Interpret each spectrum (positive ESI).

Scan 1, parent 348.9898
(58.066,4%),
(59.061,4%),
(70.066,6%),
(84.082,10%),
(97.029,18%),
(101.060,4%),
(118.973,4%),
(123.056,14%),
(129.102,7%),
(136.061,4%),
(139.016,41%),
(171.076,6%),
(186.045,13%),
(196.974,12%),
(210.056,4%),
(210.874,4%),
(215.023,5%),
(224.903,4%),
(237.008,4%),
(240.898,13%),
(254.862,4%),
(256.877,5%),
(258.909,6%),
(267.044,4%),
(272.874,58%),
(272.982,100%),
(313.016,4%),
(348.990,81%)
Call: Small ions: 129.102 C6H13N2O+, 123.056 C6H7N2O+, 97.029 C5H5O2+, 70.066 C4H8N+. No confident formula. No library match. Elutes at 3.2 min.

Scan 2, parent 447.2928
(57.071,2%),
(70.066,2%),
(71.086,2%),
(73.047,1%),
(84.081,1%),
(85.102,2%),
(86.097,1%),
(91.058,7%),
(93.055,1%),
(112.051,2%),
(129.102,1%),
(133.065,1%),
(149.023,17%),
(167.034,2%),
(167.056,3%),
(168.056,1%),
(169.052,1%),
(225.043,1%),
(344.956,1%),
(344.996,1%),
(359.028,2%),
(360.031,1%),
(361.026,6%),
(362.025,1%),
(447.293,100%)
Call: Small ions: 149.023 C8H5O3+, 112.051 C4H6N3O+, 85.102 C6H13+, 71.086 C5H11+, 70.066 C4H8N+. No confident formula. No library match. Elutes at 3.2 min.

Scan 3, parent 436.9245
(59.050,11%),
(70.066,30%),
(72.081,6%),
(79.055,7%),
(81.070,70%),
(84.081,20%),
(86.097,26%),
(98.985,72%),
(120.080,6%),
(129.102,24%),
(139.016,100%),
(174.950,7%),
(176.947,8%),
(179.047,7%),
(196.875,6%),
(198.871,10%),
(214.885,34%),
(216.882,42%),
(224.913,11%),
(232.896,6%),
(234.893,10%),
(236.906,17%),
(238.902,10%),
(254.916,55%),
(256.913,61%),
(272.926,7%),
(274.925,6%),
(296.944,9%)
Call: Reads as inorganic or metal-containing ion. Elutes at 3.2 min.

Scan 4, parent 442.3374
(57.034,7%) = C3H5O+,
(59.050,100%) = C3H7O+,
(60.045,2%),
(70.066,4%),
(84.081,2%),
(86.097,3%),
(99.081,3%),
(111.852,2%),
(115.076,3%),
(117.091,37%) = C6H13O2+,
(129.103,2%),
(139.016,3%),
(175.133,7%) = C9H19O3+,
(202.064,2%),
(212.886,1%),
(340.963,13%),
(362.045,3%),
(396.988,3%)
Call: Likely PPG (7), CC(O)COC(C)COC(C)COC(C)COC(C)COC(C)COC(C)CO (C21H44O8, [M+NH4]+). Class: Organooxygen compounds. Elutes at 3.2 min.
Structure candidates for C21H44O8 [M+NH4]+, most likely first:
  83% PPG (7), CC(O)COC(C)COC(C)COC(C)COC(C)COC(C)COC(C)CO
  3% CC(O)COCC(C)OCC(C)OCC(C)OCC(C)OCC(C)OCC(C)O
  14% none of these

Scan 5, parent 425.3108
(57.034,8%) = C3H5O+,
(59.050,100%) = C3H7O+,
(67.001,6%),
(70.066,5%),
(72.081,1%),
(84.081,3%),
(86.097,4%),
(99.081,1%),
(101.060,14%) = C5H9O2+,
(112.113,1%),
(115.076,3%),
(117.091,25%) = C6H13O2+,
(118.094,1%),
(129.102,2%),
(129.139,7%),
(175.133,4%),
(266.248,3%),
(284.257,1%),
(351.337,5%),
(380.904,1%)
Call: Likely PPG (7), CC(O)COC(C)COC(C)COC(C)COC(C)COC(C)COC(C)CO (C21H44O8, [M+H]+). Class: Organooxygen compounds. Elutes at 3.2 min.
Structure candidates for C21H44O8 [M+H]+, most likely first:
  71% PPG (7), CC(O)COC(C)COC(C)COC(C)COC(C)COC(C)COC(C)CO
  29% none of these

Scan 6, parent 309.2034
(57.034,8%) = C3H5O+,
(59.050,100%) = C3H7O+,
(60.053,2%),
(70.066,2%),
(76.022,33%),
(77.025,5%),
(78.018,6%),
(84.045,6%),
(84.081,2%),
(85.048,2%),
(101.060,2%),
(116.017,3%),
(117.091,15%) = C6H13O2+,
(130.050,8%),
(131.054,3%),
(144.011,4%),
(162.022,23%),
(163.026,12%),
(164.017,4%),
(179.048,16%),
(180.052,7%),
(181.044,3%),
(229.981,4%),
(233.058,4%),
(234.062,6%),
(263.048,9%),
(294.838,2%),
(309.205,10%) = precursor
Call: Best ion formula, uncertain: C16H30NaO4+. This spectrum alone may not be enough to confirm it. Elutes at 3.2 min.
Structure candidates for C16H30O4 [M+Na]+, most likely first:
  43% 2,2,4-Trimethyl-1,3-pentadienol diisobutyrate, CC(C)C(=O)OCC(C)(C)C(OC(=O)C(C)C)C(C)C
  4% (3-butanoyloxy-2,2,4-trimethylpentyl) butanoate, CCCC(=O)OCC(C)(C)C(OC(=O)CCC)C(C)C
  4% 2,4,4-trimethylpentane-1,3-diyl bis(2-methylpropanoate), CC(C)C(=O)OCC(C)C(OC(=O)C(C)C)C(C)(C)C
  49% none of these

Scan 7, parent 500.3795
(50.977,2%),
(57.034,9%) = C3H5O+,
(59.050,100%) = C3H7O+,
(70.066,8%),
(72.081,3%),
(86.097,8%),
(112.086,2%),
(115.076,3%),
(116.071,2%),
(117.091,34%) = C6H13O2+,
(120.081,7%),
(129.103,3%),
(175.133,4%),
(274.954,2%),
(276.951,7%),
(353.666,2%),
(357.430,2%),
(387.912,2%),
(399.063,2%),
(491.221,2%)
Call: Tentatively PPG (8), CC(O)COC(C)COC(C)COC(C)COC(C)COC(C)COC(C)COC(C)CO (C24H50O9, [M+NH4]+). Class: Organooxygen compounds. Elutes at 3.2 min.
Structure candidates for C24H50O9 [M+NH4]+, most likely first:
  70% PPG (8), CC(O)COC(C)COC(C)COC(C)COC(C)COC(C)COC(C)COC(C)CO
  6% CC(O)COC(C)COC(C)COC(C)COCC(C)OCC(C)OCC(C)OCC(C)O
  24% none of these

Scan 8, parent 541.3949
(57.034,9%) = C3H5O+,
(59.050,100%) = C3H7O+,
(70.066,4%),
(84.081,3%),
(86.097,3%),
(101.060,21%) = C5H9O2+,
(110.841,2%),
(115.076,3%),
(117.091,20%) = C6H13O2+,
(175.133,2%),
(195.196,2%),
(352.007,2%),
(387.818,2%),
(408.670,2%)
Call: Likely PPG (9), CC(O)COC(C)COC(C)COC(C)COC(C)COC(C)COC(C)COC(C)COC(C)CO (C27H56O10, [M+H]+). Class: Organooxygen compounds. Elutes at 3.2 min.
Structure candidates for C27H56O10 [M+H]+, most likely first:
  71% PPG (9), CC(O)COC(C)COC(C)COC(C)COC(C)COC(C)COC(C)COC(C)COC(C)CO
  29% none of these

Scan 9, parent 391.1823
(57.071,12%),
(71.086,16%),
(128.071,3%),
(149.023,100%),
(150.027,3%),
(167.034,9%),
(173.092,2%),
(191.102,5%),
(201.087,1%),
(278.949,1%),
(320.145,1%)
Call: Small ions: 149.023 C8H5O3+, 71.086 C5H11+. No confident formula. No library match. Elutes at 3.2 min.

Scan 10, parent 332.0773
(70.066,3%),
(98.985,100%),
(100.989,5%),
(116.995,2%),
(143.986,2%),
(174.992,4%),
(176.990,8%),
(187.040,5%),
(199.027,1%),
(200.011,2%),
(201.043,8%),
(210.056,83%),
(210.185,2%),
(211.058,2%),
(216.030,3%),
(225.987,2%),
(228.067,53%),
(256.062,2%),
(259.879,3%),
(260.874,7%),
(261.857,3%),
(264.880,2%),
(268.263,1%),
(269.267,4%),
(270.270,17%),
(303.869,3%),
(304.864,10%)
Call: Candidate ion formulas, none certain: C11H19NNaO7S+ 0.37. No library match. Elutes at 3.3 min.

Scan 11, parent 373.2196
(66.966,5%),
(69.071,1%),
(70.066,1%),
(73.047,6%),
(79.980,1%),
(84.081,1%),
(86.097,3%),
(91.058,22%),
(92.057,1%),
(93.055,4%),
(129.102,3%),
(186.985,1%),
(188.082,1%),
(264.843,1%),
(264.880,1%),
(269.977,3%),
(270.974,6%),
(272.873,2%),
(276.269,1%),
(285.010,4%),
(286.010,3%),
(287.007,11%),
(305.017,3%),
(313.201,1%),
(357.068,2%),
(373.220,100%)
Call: Small ions: 129.102 C6H13N2O+, 93.055 C3H9O3+, 86.097 C5H12N+, 84.081 C5H10N+, 70.066 C4H8N+. No confident formula. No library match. Elutes at 3.3 min.

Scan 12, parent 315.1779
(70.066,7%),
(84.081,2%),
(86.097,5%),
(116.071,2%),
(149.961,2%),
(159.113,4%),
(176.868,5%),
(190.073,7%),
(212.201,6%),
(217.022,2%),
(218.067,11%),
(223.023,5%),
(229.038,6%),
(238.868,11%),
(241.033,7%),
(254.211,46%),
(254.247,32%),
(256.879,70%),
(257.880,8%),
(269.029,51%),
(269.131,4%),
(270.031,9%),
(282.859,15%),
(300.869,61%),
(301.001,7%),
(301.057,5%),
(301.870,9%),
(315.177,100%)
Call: Small ions: 159.113 C7H15N2O2+, 86.097 C5H12N+, 70.066 C4H8N+. No confident formula. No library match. Elutes at 3.3 min.

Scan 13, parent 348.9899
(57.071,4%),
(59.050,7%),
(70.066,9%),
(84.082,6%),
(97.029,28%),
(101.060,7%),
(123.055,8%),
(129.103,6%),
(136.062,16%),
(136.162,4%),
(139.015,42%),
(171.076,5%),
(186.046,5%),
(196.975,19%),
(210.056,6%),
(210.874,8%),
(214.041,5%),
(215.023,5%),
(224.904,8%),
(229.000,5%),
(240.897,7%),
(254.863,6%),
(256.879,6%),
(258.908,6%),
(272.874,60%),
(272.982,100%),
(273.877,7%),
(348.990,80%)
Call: Tentatively Tris(1-chloro-2-propyl)phosphate, CC(CCl)OP(=O)(OC(C)CCl)OC(C)CCl or a related isomer (C9H18Cl3O4P, [M+Na]+). Elutes at 3.3 min.

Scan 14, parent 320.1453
(70.066,19%) = C4H8N+,
(84.045,15%) = C4H6NO+,
(84.081,10%) = C5H10N+,
(98.984,9%),
(111.117,11%) = C8H15+,
(116.071,19%) = C5H10NO2+,
(127.033,9%),
(128.071,100%) = C6H10NO2+,
(130.050,5%) = C5H8NO3+,
(173.092,41%) = C7H13N2O3+,
(174.077,16%) = C7H12NO4+,
(191.103,77%) = C7H15N2O4+,
(205.119,5%) = C8H17N2O4+,
(248.886,4%),
(257.113,9%) = C11H17N2O5+,
(260.111,6%),
(261.854,4%),
(261.878,4%),
(262.874,16%),
(274.139,4%),
(274.865,5%),
(291.840,4%),
(292.838,41%),
(292.875,12%),
(302.136,10%) = C12H20N3O6+,
(305.867,5%),
(306.864,11%),
(320.146,14%) = precursor
Call: Tentatively gamma-glutamyl-meso-diaminopimelic acid, NC(CCCC(NC(=O)CCC(N)C(=O)O)C(=O)O)C(=O)O or a related isomer (C12H21N3O7, [M+H]+). Elutes at 3.3 min.
Structure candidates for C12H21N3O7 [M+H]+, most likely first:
  33% gamma-glutamyl-meso-diaminopimelic acid, NC(CCCC(NC(=O)CCC(N)C(=O)O)C(=O)O)C(=O)O
  67% none of these

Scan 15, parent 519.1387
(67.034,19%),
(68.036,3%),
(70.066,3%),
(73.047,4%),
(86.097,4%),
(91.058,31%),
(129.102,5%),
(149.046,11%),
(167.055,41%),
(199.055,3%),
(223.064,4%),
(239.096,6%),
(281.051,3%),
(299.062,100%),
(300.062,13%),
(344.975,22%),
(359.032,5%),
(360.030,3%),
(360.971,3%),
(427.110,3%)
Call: Reads as siloxane background ion. Elutes at 3.3 min.

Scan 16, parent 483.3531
(57.034,9%) = C3H5O+,
(59.050,100%) = C3H7O+,
(70.066,6%),
(84.081,2%),
(86.097,2%),
(97.029,1%),
(101.060,23%) = C5H9O2+,
(115.076,2%),
(117.091,23%) = C6H13O2+,
(129.102,2%),
(141.147,1%),
(142.006,1%),
(175.133,2%),
(220.046,1%),
(244.126,1%)
Call: Tentatively PPG (8), CC(O)COC(C)COC(C)COC(C)COC(C)COC(C)COC(C)COC(C)CO (C24H50O9, [M+H]+). Class: Organooxygen compounds. Elutes at 3.3 min.
Structure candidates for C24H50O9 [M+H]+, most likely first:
  58% PPG (8), CC(O)COC(C)COC(C)COC(C)COC(C)COC(C)COC(C)COC(C)CO
  42% none of these

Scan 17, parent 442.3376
(57.034,7%) = C3H5O+,
(59.050,100%) = C3H7O+,
(60.053,1%),
(70.066,6%),
(72.082,2%),
(81.071,2%),
(84.082,2%),
(86.097,3%),
(88.045,1%),
(115.076,2%),
(117.091,32%) = C6H13O2+,
(175.134,7%) = C9H19O3+,
(218.116,1%),
(281.902,1%),
(340.961,11%),
(362.046,5%),
(396.988,2%)
Call: Likely PPG (7), CC(O)COC(C)COC(C)COC(C)COC(C)COC(C)COC(C)CO (C21H44O8, [M+NH4]+). Class: Organooxygen compounds. Elutes at 3.3 min.
Structure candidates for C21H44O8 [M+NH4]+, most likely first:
  75% PPG (7), CC(O)COC(C)COC(C)COC(C)COC(C)COC(C)COC(C)CO
  25% none of these

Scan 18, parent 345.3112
(70.066,4%),
(84.081,4%),
(87.080,2%),
(98.984,1%),
(118.086,1%),
(120.081,1%),
(122.071,5%),
(129.102,2%),
(185.025,1%),
(202.999,1%),
(210.056,30%),
(213.019,12%),
(228.067,18%),
(231.030,5%),
(237.876,1%),
(255.156,5%),
(258.859,1%),
(259.025,5%),
(266.248,8%) = C17H32NO+,
(273.167,1%),
(276.869,11%),
(283.245,7%),
(284.258,100%) = C17H34NO2+,
(285.262,8%),
(287.147,4%),
(309.053,2%),
(318.032,2%),
(345.310,5%) = precursor
Call: Best ion formula, uncertain: C19H41N2O3+. A better scan would help confirm this. Elutes at 3.3 min.

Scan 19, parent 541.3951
(57.034,9%) = C3H5O+,
(59.050,100%) = C3H7O+,
(70.066,5%),
(84.081,2%),
(86.097,2%),
(99.045,4%) = C5H7O2+,
(101.060,18%) = C5H9O2+,
(115.076,2%),
(117.091,19%) = C6H13O2+,
(129.103,3%),
(268.904,2%)
Call: Likely PPG (9), CC(O)COC(C)COC(C)COC(C)COC(C)COC(C)COC(C)COC(C)COC(C)CO (C27H56O10, [M+H]+). Class: Organooxygen compounds. Elutes at 3.3 min.
Structure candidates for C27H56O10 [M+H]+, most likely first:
  71% PPG (9), CC(O)COC(C)COC(C)COC(C)COC(C)COC(C)COC(C)COC(C)COC(C)CO
  29% none of these

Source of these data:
Species: Bathymodiolus brooksi
Acquired on: Q Exactive
Preparation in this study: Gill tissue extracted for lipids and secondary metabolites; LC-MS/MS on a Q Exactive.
Material: gill tissue
Dataset: Bathymodiolus comp
Keywords: metabolomics
